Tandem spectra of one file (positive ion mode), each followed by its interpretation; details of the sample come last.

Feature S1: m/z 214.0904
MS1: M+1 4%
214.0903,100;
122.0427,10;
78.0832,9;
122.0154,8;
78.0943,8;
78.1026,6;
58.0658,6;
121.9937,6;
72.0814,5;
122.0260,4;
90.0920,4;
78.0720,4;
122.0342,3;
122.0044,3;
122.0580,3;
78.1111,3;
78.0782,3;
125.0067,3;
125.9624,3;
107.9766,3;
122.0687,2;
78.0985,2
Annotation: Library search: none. No formula scored well. By mass alone: 90.0920 C4H12NO+, 72.0814 C4H10N+, 58.0658 C3H8N+. RT = 19.2 min

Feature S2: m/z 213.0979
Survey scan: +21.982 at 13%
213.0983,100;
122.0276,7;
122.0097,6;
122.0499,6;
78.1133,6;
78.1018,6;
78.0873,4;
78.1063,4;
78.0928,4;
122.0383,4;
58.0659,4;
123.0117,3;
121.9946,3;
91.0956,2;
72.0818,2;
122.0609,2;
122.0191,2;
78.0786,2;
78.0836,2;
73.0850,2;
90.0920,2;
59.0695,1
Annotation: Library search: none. No formula scored well. By mass alone: 90.0920 C4H12NO+, 72.0818 C4H10N+, 58.0659 C3H8N+. RT = 23.6 min

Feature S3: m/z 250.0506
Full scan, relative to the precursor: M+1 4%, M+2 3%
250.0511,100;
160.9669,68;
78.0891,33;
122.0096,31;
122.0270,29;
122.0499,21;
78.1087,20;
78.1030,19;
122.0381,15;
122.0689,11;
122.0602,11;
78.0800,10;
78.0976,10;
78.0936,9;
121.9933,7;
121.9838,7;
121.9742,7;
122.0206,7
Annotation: Reads as inorganic or metal-containing ion. A better scan would help confirm this. (p = 0.78). RT = 26.9 min

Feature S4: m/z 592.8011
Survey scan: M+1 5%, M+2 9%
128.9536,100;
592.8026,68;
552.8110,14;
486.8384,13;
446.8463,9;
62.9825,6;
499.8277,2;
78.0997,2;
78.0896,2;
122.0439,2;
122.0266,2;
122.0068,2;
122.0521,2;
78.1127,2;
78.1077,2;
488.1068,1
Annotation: Reads as inorganic or metal-containing ion. (p = 0.80). RT = 24.9 min

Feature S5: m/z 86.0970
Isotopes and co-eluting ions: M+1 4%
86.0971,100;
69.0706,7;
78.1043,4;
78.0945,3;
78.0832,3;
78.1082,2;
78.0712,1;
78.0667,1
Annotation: Ion formula C5H12N+; adduct and structure open. RT = 17.1 min

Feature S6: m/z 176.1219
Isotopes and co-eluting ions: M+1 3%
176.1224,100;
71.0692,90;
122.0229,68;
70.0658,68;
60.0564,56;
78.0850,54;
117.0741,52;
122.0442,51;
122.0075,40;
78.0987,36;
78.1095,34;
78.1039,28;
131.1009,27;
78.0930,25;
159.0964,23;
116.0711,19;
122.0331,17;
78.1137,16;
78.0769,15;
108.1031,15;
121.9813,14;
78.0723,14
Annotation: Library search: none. No formula scored well. Mass differences fit NH3 to 159.0964, CH3NO to 131.1009. By mass alone: 70.0658 C4H8N+. Often a marker: 70.0658 (proline immonium); isomers are possible. RT = 20.1 min

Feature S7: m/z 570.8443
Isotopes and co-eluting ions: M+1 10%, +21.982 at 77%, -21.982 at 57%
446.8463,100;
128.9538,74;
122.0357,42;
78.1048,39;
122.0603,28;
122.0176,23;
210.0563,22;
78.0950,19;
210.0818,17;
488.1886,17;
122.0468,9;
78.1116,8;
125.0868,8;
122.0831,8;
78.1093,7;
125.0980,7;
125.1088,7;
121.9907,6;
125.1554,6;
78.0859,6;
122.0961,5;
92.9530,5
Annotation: Reads as inorganic or metal-containing ion. A better scan would help confirm this. (p = 0.78). RT = 24.8 min

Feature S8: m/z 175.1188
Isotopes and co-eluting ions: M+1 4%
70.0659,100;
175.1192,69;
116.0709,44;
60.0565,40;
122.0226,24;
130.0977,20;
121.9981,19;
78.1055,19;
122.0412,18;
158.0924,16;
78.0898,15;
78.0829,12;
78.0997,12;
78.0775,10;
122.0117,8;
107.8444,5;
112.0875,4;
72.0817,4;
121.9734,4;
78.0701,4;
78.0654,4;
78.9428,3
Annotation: Tentatively Arginine, NC(N)=NCCCC(N)C(=O)O or a related isomer (C6H14N4O2, [M+H]+). Likely class: Carboxylic acids and derivatives. A better scan would help confirm this. (p = 0.68). RT = 21.1 min.
Ranked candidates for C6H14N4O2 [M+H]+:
  Arginine, NC(N)=NCCCC(N)C(=O)O 30%
  not listed 70%
Peak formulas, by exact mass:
  70.0659 C4H8N+ (C2H7N3O2 lost)
  72.0817 C4H10N+ (C2H5N3O2 lost)
  112.0875 C5H10N3+ (CH5NO2 lost)
  116.0709 C5H10NO2+ (CH5N3 lost)
  130.0977 C5H12N3O+ (CH3NO lost)
  158.0924 C6H12N3O2+ (NH3 lost)
  175.1192 C6H15N4O2+ (precursor)

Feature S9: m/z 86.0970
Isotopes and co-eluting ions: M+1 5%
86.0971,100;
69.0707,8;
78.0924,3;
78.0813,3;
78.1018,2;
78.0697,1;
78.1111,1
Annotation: Ion formula C5H12N+; adduct and structure open. RT = 18.3 min

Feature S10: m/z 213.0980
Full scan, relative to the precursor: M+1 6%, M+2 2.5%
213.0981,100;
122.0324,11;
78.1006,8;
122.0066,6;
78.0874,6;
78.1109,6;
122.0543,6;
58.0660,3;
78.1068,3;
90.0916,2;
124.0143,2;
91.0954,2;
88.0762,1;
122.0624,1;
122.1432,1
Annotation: Ion formula C7H18NO4S+; adduct and structure open. What was isolated is the M+1 isotope of that ion. RT = 26.9 min

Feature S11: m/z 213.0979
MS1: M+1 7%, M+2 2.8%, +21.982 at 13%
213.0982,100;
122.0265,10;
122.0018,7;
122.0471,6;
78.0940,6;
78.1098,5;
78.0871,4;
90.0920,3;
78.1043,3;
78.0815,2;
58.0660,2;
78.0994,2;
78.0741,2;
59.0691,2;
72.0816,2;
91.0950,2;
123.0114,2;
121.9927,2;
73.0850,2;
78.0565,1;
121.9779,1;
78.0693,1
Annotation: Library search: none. No formula scored well. By mass alone: 90.0920 C4H12NO+, 72.0816 C4H10N+, 58.0660 C3H8N+. RT = 19.8 min

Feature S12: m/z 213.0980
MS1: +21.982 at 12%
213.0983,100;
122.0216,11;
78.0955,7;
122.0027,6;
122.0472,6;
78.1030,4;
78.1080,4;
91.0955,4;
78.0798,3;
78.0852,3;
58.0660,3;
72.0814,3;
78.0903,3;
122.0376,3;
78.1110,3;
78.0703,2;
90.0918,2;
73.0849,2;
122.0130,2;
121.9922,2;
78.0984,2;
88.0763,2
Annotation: Ion formula C7H18NO4S+; adduct and structure open. What was isolated is the M+1 isotope of that ion. RT = 18.5 min

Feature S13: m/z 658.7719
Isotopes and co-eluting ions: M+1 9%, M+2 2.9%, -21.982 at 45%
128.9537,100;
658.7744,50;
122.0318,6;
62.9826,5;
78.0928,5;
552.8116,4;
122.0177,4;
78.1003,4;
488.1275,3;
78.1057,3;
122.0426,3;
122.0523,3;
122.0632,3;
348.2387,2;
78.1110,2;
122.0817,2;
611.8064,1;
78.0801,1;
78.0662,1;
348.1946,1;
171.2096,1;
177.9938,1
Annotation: Reads as inorganic or metal-containing ion. (p = 0.80). RT = 24.8 min

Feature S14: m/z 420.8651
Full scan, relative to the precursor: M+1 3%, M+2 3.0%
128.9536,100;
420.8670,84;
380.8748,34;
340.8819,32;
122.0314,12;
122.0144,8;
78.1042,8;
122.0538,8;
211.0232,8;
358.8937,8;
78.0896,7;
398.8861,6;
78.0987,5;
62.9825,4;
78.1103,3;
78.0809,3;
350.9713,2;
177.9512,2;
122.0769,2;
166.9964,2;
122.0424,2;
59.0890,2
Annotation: Reads as inorganic or metal-containing ion. (p = 0.80). RT = 24.8 min

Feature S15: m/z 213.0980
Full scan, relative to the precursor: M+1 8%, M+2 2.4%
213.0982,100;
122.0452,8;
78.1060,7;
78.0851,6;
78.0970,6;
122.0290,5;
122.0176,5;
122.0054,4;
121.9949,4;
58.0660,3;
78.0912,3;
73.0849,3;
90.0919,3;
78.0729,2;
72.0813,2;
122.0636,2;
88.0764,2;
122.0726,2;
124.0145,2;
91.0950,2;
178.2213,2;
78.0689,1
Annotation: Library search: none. No formula scored well. By mass alone: 90.0919 C4H12NO+, 88.0764 C4H10NO+, 72.0813 C4H10N+, 58.0660 C3H8N+. RT = 21.1 min

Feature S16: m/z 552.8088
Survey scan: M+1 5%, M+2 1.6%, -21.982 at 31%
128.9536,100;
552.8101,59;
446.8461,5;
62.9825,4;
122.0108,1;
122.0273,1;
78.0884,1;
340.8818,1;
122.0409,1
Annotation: Reads as inorganic or metal-containing ion. (p = 0.80). RT = 24.9 min

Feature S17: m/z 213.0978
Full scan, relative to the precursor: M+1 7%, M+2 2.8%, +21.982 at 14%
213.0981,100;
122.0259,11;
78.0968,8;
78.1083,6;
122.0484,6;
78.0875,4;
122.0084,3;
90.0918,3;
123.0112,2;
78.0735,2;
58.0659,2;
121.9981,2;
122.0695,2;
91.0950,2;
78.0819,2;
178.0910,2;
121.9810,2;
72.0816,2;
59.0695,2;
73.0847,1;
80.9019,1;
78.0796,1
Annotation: Ion formula C7H18NO4S+; adduct and structure open. What was isolated is the M+1 isotope of that ion. RT = 22.4 min

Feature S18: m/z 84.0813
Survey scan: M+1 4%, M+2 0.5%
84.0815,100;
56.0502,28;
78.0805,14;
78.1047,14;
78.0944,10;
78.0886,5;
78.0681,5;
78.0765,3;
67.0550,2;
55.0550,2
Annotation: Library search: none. No formula scored well. Mass differences fit C2H4 to 56.0502. By mass alone: 67.0550 C5H7+, 56.0502 C3H6N+, 55.0550 C4H7+. RT = 19.2 min

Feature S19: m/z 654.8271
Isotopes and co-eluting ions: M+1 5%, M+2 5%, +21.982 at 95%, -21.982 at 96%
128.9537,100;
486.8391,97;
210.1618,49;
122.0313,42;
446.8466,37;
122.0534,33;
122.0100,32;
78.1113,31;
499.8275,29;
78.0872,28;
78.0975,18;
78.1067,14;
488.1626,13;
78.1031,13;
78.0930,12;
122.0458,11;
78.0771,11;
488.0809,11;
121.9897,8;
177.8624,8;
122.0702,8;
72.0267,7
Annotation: Reads as inorganic or metal-containing ion. A better scan would help confirm this. (p = 0.78). RT = 24.9 min

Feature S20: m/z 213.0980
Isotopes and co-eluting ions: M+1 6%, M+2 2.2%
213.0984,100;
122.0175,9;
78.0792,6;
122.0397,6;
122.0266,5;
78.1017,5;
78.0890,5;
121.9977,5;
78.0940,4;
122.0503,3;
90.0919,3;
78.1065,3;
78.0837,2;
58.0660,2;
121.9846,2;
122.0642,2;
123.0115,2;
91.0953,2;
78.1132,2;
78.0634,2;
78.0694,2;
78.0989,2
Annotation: Ion formula C7H18NO4S+; adduct and structure open. What was isolated is the M+1 isotope of that ion. RT = 17.2 min

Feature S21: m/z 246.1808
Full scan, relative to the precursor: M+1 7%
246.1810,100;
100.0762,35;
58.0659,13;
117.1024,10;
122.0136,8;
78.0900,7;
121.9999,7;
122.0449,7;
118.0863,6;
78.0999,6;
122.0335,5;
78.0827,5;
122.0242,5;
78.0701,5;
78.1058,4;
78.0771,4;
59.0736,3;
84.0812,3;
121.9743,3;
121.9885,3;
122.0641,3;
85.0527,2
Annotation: Ion formula probably C11H24N3O3+. (p = 0.62). RT = 18.1 min.
Ranked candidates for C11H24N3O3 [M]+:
  C[N+](C)(C)CC(=O)NCCCCC(N)C(=O)O 30%
  C[N+](C)(C)CC(=O)NC(CCCCN)C(=O)O (in silico) 4%
  not listed 66%
Peak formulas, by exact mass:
  58.0659 C3H8N+ (C8H16N2O3 lost)
  84.0812 C5H10N+ (C6H14N2O3 lost)
  100.0762 C5H10NO+ (C6H14N2O2 lost)
  117.1024 C5H13N2O+ (C6H11NO2 lost)
  118.0863 C5H12NO2+ (C6H12N2O lost)
  246.1810 C11H24N3O3+ (precursor)

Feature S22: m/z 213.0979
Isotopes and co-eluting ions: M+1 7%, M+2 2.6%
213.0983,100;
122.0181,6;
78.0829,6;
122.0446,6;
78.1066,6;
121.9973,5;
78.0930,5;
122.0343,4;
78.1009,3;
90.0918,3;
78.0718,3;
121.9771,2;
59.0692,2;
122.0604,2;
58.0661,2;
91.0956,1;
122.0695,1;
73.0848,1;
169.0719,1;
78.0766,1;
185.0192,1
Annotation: Ion formula C7H18NO4S+; adduct and structure open. What was isolated is the M+1 isotope of that ion. RT = 28.2 min

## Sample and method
Source: Mus musculus
MS platform: Thermo Q Exactive HF hybrid Orbitrap
Treatment: DON (6-diazo-5-oxo-L-norleucine)
Material: cultured cells
Sample: chromatography: HILIC; SeQuant ZIC- pHILIC (150 x 2.1mm, 5um)
Study: Targeting Pancreatic Cancer Metabolic Dependencies through Glutamine Antagonism.
